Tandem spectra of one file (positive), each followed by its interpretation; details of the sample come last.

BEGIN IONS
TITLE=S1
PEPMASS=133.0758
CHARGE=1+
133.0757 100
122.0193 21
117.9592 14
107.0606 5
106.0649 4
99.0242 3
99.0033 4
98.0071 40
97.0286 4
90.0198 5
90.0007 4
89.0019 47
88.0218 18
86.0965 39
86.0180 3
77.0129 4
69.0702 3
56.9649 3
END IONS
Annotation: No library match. No formula scored well. Eluted at 5.0 min.

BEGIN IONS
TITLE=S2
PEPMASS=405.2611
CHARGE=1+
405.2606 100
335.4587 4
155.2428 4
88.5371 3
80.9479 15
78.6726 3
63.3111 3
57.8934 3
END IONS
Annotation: Composition C22H38NaO5+; not identified further. Another ion of the same compound would help confirm this. Eluted at 6.4 min.

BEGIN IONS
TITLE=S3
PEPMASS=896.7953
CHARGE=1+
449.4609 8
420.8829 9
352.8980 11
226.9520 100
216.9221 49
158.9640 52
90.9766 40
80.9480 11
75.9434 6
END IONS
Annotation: Probably not a sample metabolite as such: salt cluster ion, C12H12O24ClNa14+. Eluted at 7.9 min.

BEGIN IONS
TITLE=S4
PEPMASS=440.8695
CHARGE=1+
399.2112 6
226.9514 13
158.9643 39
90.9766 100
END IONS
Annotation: Likely inorganic or metal-containing ion. Eluted at 8.1 min.

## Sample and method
MS platform: Q Exactive
Study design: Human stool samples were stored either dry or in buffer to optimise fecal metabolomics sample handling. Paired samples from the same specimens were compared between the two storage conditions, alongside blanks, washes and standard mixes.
Sample metadata: method: C18 RP UHPLC positive, Q Exactive; run type: blank
Study: Neurogerm Core buffer-stored samples.
Keywords: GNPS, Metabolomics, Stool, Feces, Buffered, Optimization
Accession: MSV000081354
